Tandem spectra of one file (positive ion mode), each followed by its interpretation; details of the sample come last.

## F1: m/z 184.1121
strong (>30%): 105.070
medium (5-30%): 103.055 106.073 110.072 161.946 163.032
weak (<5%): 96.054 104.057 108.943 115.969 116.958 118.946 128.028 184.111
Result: Low-mass fragments fit 105.070 C8H9+. Tentative formulas, best first: C13H14N+, score 0.29. Observed at 1.5 min.

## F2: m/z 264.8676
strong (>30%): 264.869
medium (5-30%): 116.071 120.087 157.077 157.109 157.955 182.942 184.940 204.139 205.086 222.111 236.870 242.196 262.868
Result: No confident match or formula. Observed at 2.1 min.

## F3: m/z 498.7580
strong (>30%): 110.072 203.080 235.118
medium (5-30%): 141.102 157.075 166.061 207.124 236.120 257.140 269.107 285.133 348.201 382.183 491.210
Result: Low-mass fragments fit 141.102 C7H13N2O+, 110.072 C5H8N3+. Possible markers: 110.072 (histidine immonium). Observed at 4.9 min.

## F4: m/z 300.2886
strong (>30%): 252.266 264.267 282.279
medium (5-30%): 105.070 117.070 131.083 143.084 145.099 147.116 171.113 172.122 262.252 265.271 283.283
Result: Mass differences fit H2O to 282.279, 2 H2O to 264.267. Observed at 5.7 min.

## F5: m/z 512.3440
strong (>30%): 143.119 171.112 [C8H15N2O2+] 284.196 [C14H26N3O3+]
medium (5-30%): 110.074 116.069 120.079 129.104 136.077 172.112 [C12H14N+] 185.161 199.178 221.127 227.175 [C12H23N2O2+] 229.153
Result: C25H46N5O6+; most likely C25H45N5O6 as [M+H]+. No structure assigned. Estimated probability 0.84. Observed at 3.4 min.

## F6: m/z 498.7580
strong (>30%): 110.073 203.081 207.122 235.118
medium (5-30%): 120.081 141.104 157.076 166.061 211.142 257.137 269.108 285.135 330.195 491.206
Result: Low-mass fragments fit 166.061 C7H8N3O2+, 157.076 C10H9N2+, 120.081 C8H10N+. Observed at 4.9 min.

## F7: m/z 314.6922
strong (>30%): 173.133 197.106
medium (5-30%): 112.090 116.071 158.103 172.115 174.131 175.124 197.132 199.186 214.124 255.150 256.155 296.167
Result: Unknown. Observed at 2.3 min.

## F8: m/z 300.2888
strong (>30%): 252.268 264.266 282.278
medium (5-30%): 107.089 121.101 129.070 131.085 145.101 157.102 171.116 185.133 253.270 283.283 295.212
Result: Ion formula probably C18H38NO2+. Observed at 5.6 min.

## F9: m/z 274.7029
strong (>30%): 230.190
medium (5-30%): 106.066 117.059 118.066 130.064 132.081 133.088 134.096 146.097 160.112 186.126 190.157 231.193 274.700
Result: No annotation. Observed at 4.3 min.

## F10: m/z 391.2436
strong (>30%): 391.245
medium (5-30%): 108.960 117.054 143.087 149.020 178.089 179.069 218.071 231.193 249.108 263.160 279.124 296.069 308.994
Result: Unknown. Observed at 5.3 min.

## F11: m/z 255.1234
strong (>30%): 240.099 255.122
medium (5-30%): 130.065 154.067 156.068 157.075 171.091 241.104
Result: Low-mass fragments fit 171.091 C11H11N2+, 130.065 C9H8N+. Observed at 3.2 min.

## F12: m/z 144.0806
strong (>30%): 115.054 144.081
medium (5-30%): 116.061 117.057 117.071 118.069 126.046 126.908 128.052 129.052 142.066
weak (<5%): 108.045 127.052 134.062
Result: The ion is C10H10N+. A better scan would help confirm this. Observed at 1.2 min.

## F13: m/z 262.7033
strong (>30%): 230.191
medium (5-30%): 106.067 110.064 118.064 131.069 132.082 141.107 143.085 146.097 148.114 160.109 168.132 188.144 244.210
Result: Unassigned. Observed at 4.9 min.

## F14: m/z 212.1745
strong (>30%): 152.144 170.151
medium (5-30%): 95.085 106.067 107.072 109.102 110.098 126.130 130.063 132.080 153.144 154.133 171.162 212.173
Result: Low-mass fragments fit 152.144 C10H18N+, 95.085 C7H11+. Observed at 3.5 min.

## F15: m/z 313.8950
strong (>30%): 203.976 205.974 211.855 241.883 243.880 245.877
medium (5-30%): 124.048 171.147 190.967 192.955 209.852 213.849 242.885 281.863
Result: Reads as inorganic or metal-containing ion. Estimated probability 0.80. Observed at 1.1 min.

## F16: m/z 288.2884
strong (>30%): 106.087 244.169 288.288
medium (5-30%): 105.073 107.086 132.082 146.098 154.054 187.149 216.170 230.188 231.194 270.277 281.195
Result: Mass differences fit H2O to 270.277. Low-mass fragments fit 106.087 C4H12NO2+. Observed at 5.1 min.

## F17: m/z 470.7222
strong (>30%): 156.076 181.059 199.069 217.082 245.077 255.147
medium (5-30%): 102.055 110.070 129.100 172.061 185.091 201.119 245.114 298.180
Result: Low-mass fragments fit 156.076 C6H10N3O2+, 102.055 C4H8NO2+. Observed at 2.5 min.

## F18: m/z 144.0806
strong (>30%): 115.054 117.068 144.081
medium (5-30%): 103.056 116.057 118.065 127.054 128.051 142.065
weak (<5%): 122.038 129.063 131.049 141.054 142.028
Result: The ion is C10H10N+. A better scan would help confirm this. Observed at 1.2 min.

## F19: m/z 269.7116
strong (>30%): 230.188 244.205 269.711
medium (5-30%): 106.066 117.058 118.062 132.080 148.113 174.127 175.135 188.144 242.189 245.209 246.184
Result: Unassigned. Observed at 4.4 min.

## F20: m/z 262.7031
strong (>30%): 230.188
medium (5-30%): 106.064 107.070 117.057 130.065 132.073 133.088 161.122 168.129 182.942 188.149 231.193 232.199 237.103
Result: Unassigned. Observed at 4.9 min.

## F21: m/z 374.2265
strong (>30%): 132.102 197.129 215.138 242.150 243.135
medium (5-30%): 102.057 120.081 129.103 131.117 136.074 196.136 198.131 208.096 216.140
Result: Low-mass fragments fit 120.081 C8H10N+. Possible markers: 120.081 (phenylalanine immonium). Observed at 3.0 min.

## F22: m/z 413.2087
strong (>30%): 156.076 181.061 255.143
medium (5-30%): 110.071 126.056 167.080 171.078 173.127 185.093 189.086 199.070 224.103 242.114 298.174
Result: Low-mass fragments fit 156.076 C6H10N3O2+, 110.071 C5H8N3+. Possible markers: 110.071 (histidine immonium). Observed at 2.4 min.

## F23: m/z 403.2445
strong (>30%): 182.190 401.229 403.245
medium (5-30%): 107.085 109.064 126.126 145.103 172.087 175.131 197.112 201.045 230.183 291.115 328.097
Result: Low-mass fragments fit 172.087 C10H10N3+, 107.085 C8H11+. Observed at 5.1 min.

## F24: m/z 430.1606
strong (>30%): 269.129 [C16H17N2O2+] 270.120 315.134 [C17H19N2O4+] 385.139 [C20H21N2O6+ loss of CH3NO]
medium (5-30%): 135.067 [C8H9NO+•] 252.100 [C13H16O5+•] 254.117 280.093 [C12H14N3O5+] 293.128 [C18H17N2O2+] 298.109 [C17H16NO4+] 311.139 [C18H19N2O3+] 339.134 [C19H19N2O4+ loss of C2H5NO3] 367.126 386.138
Result: C21H24N3O7+; most likely C21H23N3O7 as [M+H]+. No structure assigned. A better scan would help confirm this. Estimated probability 0.81. Observed at 1.3 min.
Chance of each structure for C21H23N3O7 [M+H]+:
NC1Cc2ccc(O)c(c2)Oc2ccc(cc2)CC(C(=O)O)NC(=O)C(CO)NC1=O: 34%
NC1Cc2cc(ccc2O)-c2ccc(O)c(c2)CC(C(=O)O)NC(=O)C(CO)NC1=O: 7%
not listed: 59%

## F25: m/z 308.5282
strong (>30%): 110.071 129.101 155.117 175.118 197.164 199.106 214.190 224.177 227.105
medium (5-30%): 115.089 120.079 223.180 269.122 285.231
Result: Not annotated. Observed at 2.4 min.

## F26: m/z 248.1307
strong (>30%): 109.103 110.097 [C7H12N+] 122.095 150.127 [C10H16N+ loss of CH6O3S] 152.146 198.149 [C11H20NO2+ loss of H2OS]
medium (5-30%): 107.084 125.043 [C7H9S+] 128.052 [C6H10NS+] 133.100 141.074 [C8H13S+] 153.147 184.116 [C10H18NS+ loss of CH2O2 + H2O] 199.152
Result: Ion formula probably C11H22NO3S+. A better scan would help confirm this. Estimated probability 0.51. Observed at 2.5 min.

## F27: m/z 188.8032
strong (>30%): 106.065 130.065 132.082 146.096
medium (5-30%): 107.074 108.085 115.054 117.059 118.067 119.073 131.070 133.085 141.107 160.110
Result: Unassigned. Observed at 3.8 min.

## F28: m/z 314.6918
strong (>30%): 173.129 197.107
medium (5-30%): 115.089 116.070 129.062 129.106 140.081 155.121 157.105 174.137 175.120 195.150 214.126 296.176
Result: Unassigned. Observed at 2.2 min.

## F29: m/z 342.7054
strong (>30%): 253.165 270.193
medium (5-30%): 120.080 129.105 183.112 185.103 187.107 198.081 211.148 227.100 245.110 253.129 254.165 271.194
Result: Low-mass fragments fit 120.080 C8H10N+. Observed at 2.4 min.

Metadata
Study organism: Coral
Mass spectrometer: Q Exactive
Dataset: Coral Organelles
